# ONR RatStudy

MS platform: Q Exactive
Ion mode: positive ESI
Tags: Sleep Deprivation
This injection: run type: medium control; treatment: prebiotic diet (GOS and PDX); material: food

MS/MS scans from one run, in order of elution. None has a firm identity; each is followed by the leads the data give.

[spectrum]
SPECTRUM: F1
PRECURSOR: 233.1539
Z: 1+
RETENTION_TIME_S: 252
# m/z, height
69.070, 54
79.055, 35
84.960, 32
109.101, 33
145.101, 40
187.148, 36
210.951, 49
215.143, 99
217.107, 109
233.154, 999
The ion is C15H21O2+.
Annotated peaks: 69.070 = C5H9+ | 79.055 = C6H7+ | 109.101 = C8H13+ | 145.101 = C11H13+ (C4H8O2 lost) | 187.148 = C14H19+ (CH2O2 lost) | 215.143 = C15H19O+ (H2O lost) | 233.154 = C15H21O2+ precursor

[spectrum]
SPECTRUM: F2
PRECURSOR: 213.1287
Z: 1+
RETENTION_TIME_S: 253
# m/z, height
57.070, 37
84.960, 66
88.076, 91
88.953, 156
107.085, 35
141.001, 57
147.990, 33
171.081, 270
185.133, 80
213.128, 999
Precursor loses CO to 185.133, C3H6 to 171.081. Fragments with one fitting formula: 107.085 C8H11+. No confident formula. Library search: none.

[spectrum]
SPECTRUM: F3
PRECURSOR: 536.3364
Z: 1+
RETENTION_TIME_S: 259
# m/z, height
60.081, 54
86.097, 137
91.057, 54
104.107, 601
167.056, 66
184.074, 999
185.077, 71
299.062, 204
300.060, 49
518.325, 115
A weak lead: LPC 18:2;O, C26H50NO8P, [M+H]+.
Annotated peaks: 60.081 = C3H10N+ | 86.097 = C5H12N+ | 104.107 = C5H14NO+ | 184.074 = C5H15NO4P+ | 518.325 = C26H49NO7P+ (H2O lost)

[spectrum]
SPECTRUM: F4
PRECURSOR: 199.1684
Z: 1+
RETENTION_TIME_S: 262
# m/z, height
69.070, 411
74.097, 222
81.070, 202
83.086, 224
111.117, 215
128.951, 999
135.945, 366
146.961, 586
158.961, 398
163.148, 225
C12H23O2+; most likely C12H22O2 as [M+H]+. No structure assigned. Much of the strong signal is not assigned to this ion.

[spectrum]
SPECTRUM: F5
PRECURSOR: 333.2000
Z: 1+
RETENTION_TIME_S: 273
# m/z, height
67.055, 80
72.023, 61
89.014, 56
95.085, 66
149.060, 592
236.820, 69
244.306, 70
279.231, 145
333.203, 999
Fragments with one fitting formula: 95.085 C7H11+, 67.055 C5H7+. No confident formula. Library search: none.

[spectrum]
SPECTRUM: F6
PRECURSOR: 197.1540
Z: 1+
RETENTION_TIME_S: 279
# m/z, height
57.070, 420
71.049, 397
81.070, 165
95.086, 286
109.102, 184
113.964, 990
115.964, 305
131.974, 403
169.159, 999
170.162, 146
[M+H-H2O]+ of C12H22O3; best candidate, uncertain: 5-oxododecanoic Acid, CCCCCCCC(=O)CCCC(=O)O.
Chance of each structure for C12H22O3 [M+H-H2O]+: 5-oxododecanoic Acid, CCCCCCCC(=O)CCCC(=O)O, p=51% | CCCCCCCC(=O)OCC=CCO (in silico), p=4% | other, p=45%
Annotated peaks: 57.070 = C4H9+ | 71.049 = C4H7O+ | 81.070 = C6H9+ | 95.086 = C7H11+ | 109.102 = C8H13+ (C4H8O2 lost) | 169.159 = C11H21O+ (CO lost)

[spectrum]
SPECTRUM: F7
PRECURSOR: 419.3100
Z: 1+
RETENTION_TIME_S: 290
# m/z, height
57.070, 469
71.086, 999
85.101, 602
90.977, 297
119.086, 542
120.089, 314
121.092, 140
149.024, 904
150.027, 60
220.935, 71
Fragments with one fitting formula: 119.086 C9H11+, 85.101 C6H13+, 71.086 C5H11+, 57.070 C4H9+. No confident formula. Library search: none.

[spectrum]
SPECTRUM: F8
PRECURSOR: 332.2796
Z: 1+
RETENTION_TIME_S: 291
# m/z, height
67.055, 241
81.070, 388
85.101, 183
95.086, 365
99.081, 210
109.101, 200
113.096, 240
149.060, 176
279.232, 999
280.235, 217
C18H38NO4+; most likely C18H34O4 as [M+NH4]+. No structure assigned.
Annotated peaks: 67.055 = C5H7+ | 81.070 = C6H9+ | 85.101 = C6H13+ | 95.086 = C7H11+ | 99.081 = C6H11O+ | 109.101 = C8H13+ | 113.096 = C7H13O+ | 279.232 = C18H31O2+ (2 H2O + NH3 lost)

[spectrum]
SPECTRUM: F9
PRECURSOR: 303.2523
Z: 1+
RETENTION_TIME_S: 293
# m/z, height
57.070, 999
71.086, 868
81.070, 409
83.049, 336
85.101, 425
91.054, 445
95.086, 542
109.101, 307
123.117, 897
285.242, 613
A weak lead: MG 14:0, C17H34O4, [M+H]+.
Annotated peaks: 57.070 = C4H9+ | 71.086 = C5H11+ | 81.070 = C6H9+ | 83.049 = C5H7O+ | 85.101 = C6H13+ | 91.054 = C7H7+ | 95.086 = C7H11+ | 109.101 = C8H13+ | 123.117 = C9H15+ | 285.242 = C17H33O3+ (H2O lost)

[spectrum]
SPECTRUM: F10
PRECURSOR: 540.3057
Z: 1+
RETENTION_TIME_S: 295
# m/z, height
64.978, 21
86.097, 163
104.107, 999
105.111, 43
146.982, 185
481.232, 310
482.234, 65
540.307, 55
C26H48NNaO7P+; most likely C26H48NO7P as [M+Na]+. No structure assigned.
Annotated peaks: 86.097 = C5H12N+ | 104.107 = C5H14NO+ | 146.982 = C2H5NaO4P+ | 481.232 = C23H39NaO7P+ (C3H9N lost) | 540.307 = C26H48NNaO7P+ precursor

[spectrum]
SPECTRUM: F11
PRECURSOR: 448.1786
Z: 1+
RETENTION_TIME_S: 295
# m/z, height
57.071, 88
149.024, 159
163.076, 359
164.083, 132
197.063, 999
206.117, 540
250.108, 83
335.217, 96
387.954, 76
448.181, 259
C23H30NO6S+; most likely C23H29NO6S as [M+H]+. No structure assigned. This scan alone may not settle the call.
Annotated peaks: 57.071 = C4H9+ | 149.024 = C8H5O3+ | 163.076 = C10H11O2+ | 164.083 = C10H12O2+• | 197.063 = C10H13O2S+ | 206.117 = C12H16NO2+ | 250.108 = C13H16NO4+ | 448.181 = C23H30NO6S+ precursor

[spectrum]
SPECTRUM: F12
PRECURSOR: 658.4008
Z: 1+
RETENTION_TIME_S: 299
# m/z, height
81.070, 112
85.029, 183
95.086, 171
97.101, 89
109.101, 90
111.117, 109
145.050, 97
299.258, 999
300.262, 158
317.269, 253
Tentative composition C30H60NO14+.
Annotated peaks: 81.070 = C6H9+ | 85.029 = C4H5O2+ | 95.086 = C7H11+ | 97.101 = C7H13+ | 109.101 = C8H13+ | 111.117 = C8H15+ | 145.050 = C6H9O4+ | 299.258 = C18H35O3+ | 317.269 = C18H37O4+

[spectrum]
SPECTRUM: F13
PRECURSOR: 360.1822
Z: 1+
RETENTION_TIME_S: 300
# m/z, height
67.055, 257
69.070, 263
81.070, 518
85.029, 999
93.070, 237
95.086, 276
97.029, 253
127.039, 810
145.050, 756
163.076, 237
Fragments with one fitting formula: 127.039 C6H7O3+, 97.029 C5H5O2+, 95.086 C7H11+, 93.070 C7H9+, 85.029 C4H5O2+, 81.070 C6H9+, 69.070 C5H9+, 67.055 C5H7+. Formula candidates: C20H26NO5+ (93% of fragment height). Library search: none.

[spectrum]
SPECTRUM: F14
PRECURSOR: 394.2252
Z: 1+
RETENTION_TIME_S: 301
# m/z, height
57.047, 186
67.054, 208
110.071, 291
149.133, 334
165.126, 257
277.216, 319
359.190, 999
Fragments with one fitting formula: 149.133 C11H17+, 110.071 C5H8N3+, 67.054 C5H7+. Formula candidates: C21H33ClN3O2+ (89% of fragment height). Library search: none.

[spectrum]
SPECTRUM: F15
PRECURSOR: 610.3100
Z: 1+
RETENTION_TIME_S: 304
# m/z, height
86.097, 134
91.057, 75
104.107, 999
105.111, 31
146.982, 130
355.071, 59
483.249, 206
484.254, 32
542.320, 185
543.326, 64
Fragments with one fitting formula: 104.107 C5H14NO+, 86.097 C5H12N+. No confident formula. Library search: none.

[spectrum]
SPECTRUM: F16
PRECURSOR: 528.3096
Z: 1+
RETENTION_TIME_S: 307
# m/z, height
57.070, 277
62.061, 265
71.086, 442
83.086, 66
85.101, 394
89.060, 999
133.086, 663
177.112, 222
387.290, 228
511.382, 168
Probably LPE 22:5, C27H46NO7P, as [M+H]+. This scan alone may not settle the call.
Annotated peaks: 57.070 = C4H9+ | 62.061 = C2H8NO+ | 71.086 = C5H11+ | 83.086 = C6H11+ | 85.101 = C6H13+ | 387.290 = C25H39O3+

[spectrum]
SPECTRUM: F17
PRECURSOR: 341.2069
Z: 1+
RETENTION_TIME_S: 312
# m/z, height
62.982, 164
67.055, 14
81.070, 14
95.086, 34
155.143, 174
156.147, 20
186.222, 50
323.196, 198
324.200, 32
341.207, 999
Tentative composition C20H30NaO3+. This scan alone may not settle the call.

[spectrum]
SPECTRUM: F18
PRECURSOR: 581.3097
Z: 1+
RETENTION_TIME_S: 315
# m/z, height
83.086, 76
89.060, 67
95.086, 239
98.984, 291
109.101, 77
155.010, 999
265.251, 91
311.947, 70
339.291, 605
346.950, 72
A weak lead: LPI 18:1, C27H51O12P, [M+H-H2O]+.
Annotated peaks: 83.086 = C6H11+ | 89.060 = C4H9O2+ | 95.086 = C7H11+ | 98.984 = H4O4P+ | 109.101 = C8H13+ | 155.010 = C3H8O5P+ | 339.291 = C21H39O3+

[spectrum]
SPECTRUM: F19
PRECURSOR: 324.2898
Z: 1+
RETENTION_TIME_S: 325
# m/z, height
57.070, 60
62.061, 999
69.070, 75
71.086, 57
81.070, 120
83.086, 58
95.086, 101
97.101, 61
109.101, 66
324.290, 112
A weak lead: NAE 18:2, C20H37NO2, [M+H]+.
Annotated peaks: 57.070 = C4H9+ | 62.061 = C2H8NO+ | 69.070 = C5H9+ | 71.086 = C5H11+ | 81.070 = C6H9+ | 83.086 = C6H11+ | 95.086 = C7H11+ | 97.101 = C7H13+ | 109.101 = C8H13+ | 324.290 = C20H38NO2+ precursor

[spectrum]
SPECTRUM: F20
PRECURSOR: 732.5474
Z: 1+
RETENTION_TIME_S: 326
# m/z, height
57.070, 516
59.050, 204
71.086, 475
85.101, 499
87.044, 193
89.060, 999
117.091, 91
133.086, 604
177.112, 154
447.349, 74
[M+NH4]+ of C36H74O13; a weak lead is CCCCCCCCCCCCOCCOCCOCCOCCOCCOCCOCCOCCOCCOCCOCCOCCO or something close to it.
Chance of each structure for C36H74O13 [M+NH4]+: CCCCCCCCCCCCOCCOCCOCCOCCOCCOCCOCCOCCOCCOCCOCCOCCO, p=54% | other, p=46%
Annotated peaks: 57.070 = C4H9+ | 59.050 = C3H7O+ | 71.086 = C5H11+ | 85.101 = C6H13+ | 87.044 = C4H7O2+ | 89.060 = C4H9O2+ | 117.091 = C6H13O2+ | 133.086 = C6H13O3+ | 177.112 = C8H17O4+

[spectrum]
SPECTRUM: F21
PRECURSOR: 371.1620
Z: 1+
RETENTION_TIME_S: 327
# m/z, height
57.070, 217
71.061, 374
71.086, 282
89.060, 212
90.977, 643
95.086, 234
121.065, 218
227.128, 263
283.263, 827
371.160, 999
Fragments with one fitting formula: 121.065 C8H9O+, 95.086 C7H11+, 89.060 C4H9O2+, 71.086 C5H11+, 71.061 C3H7N2+, 57.070 C4H9+. No confident formula. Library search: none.

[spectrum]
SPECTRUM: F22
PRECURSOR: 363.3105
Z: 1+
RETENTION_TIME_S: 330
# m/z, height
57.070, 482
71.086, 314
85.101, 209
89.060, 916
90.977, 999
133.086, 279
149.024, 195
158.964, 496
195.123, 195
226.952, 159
The ion is C20H43O5+.
Annotated peaks: 57.070 = C4H9+ | 71.086 = C5H11+ | 85.101 = C6H13+ | 195.123 = C8H19O5+

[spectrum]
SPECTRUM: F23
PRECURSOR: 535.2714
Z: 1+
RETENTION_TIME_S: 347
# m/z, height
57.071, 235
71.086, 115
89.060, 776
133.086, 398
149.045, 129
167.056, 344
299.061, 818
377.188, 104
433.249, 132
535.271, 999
Fragments with one fitting formula: 133.086 C6H13O3+, 89.060 C4H9O2+, 71.086 C5H11+, 57.071 C4H9+. No confident formula. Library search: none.

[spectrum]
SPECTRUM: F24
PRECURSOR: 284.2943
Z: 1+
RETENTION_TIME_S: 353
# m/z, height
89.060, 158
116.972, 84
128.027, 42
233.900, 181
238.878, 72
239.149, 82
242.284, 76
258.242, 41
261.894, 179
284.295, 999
Tentative composition C18H38NO+. Possibly formed in the source.

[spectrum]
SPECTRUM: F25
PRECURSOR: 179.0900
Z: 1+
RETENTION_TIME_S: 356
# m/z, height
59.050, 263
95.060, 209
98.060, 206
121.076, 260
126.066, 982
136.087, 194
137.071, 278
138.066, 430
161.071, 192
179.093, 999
Fragments with one fitting formula: 98.060 C5H8NO+, 95.060 C5H7N2+, 59.050 C3H7O+. No confident formula. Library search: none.

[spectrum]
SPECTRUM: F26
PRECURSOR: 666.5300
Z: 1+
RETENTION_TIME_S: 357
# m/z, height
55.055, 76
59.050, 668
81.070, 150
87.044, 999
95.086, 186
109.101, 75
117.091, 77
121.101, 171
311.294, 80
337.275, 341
Tentative composition C39H72NO7+.
Chance of each structure for C39H68O7 [M+NH4]+: Uvaricin, CCCCCCCCCCC(OC(C)=O)C1CCC(C2CCC(C(O)CCCCCCCCCCCCC3=CC(C)OC3=O)O2)O1, p=35% | other, p=65%
Annotated peaks: 55.055 = C4H7+ | 59.050 = C3H7O+ | 81.070 = C6H9+ | 87.044 = C4H7O2+ | 95.086 = C7H11+ | 109.101 = C8H13+ | 117.091 = C6H13O2+ | 121.101 = C9H13+ | 311.294 = C20H39O2+ | 337.275 = C21H37O3+

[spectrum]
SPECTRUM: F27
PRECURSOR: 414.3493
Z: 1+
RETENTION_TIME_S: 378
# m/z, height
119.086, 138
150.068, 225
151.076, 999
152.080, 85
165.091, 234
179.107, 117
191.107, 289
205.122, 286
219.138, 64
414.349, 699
Fragments with one fitting formula: 119.086 C9H11+. No confident formula. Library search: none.

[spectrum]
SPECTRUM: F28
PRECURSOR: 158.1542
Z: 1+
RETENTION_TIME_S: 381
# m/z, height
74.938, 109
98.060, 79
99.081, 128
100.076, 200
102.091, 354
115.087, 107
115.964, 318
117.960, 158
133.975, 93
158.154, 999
C9H20NO+; most likely C9H19NO as [M+H]+. No structure assigned.

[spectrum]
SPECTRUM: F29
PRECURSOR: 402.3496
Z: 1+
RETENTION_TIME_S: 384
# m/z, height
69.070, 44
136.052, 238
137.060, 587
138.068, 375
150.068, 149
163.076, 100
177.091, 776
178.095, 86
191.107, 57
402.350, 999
Fragments with one fitting formula: 69.070 C5H9+. Formula candidates: C23H49NO2P+ (92% of fragment height). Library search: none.

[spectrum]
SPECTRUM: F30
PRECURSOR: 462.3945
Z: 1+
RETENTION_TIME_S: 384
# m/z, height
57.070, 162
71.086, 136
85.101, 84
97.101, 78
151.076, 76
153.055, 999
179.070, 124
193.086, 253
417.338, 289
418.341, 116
Tentative composition C29H52NO3+. Another ion of the same compound would help confirm this.
Annotated peaks: 57.070 = C4H9+ | 71.086 = C5H11+ | 85.101 = C6H13+ | 97.101 = C7H13+ | 151.076 = C9H11O2+ | 153.055 = C8H9O3+ | 179.070 = C10H11O3+ | 193.086 = C11H13O3+ | 417.338 = C27H45O3+ (C2H7N lost)

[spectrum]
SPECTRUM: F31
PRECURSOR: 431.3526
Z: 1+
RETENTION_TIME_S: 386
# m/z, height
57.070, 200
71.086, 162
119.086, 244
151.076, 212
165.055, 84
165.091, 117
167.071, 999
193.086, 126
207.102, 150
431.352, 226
Tentative composition C28H47O3+.
Chance of each structure for C28H46O3 [M+H]+: CC(=CCC1=C(O)C(C)=C(C)C(=O)C1=O)CCCC(C)CCCC(C)CCCC(C)C, p=15% | CC1=C(C)C2=C(CCC(C)(CCCC(C)CCCC(C)CCCC(C)C)O2)C(=O)C1=O, p=13% | other, p=72%
Annotated peaks: 57.070 = C4H9+ | 71.086 = C5H11+ | 119.086 = C9H11+ | 151.076 = C9H11O2+ | 165.055 = C9H9O3+ | 165.091 = C10H13O2+ | 167.071 = C9H11O3+ | 193.086 = C11H13O3+ | 207.102 = C12H15O3+ | 431.352 = C28H47O3+ precursor

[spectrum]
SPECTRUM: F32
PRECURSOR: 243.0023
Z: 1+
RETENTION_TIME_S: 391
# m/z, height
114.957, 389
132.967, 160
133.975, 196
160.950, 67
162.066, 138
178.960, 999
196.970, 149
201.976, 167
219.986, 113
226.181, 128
Likely inorganic or metal-containing ion.

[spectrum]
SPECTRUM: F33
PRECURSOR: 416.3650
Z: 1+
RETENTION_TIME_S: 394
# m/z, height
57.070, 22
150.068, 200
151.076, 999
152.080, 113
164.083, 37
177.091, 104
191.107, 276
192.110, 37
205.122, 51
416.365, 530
Formula candidates: C24H51NO2P+ (84% of fragment height). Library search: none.

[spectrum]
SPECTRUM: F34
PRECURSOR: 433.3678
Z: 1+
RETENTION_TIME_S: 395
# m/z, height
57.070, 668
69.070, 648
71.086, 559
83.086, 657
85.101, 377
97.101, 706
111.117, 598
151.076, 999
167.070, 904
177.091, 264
The ion is C28H49O3+. Likely class: Prenol lipids. This scan alone may not settle the call.
Chance of each structure for C28H48O3 [M+H]+: Cc1c(C)c2c(c(O)c1O)CCC(C)(CCCC(C)CCCC(C)CCCC(C)C)O2, p=19% | CC1=C(C)C2(O)OC(C)(CCCC(C)CCCC(C)CCCC(C)C)CCC2=CC1=O, p=10% | Cc1cc(O)c(CO)c2c1OC(C)(CCCC(C)CCCC(C)CCCC(C)C)CC2, p=8% | beta-Tocopheryl quinone, CC1=CC(=O)C(C)=C(CCC(C)(O)CCCC(C)CCCC(C)CCCC(C)C)C1=O, p=3% | other, p=60%
Annotated peaks: 57.070 = C4H9+ | 69.070 = C5H9+ | 71.086 = C5H11+ | 83.086 = C6H11+ | 85.101 = C6H13+ | 97.101 = C7H13+ | 111.117 = C8H15+ | 151.076 = C9H11O2+ | 167.070 = C9H11O3+ | 177.091 = C11H13O2+
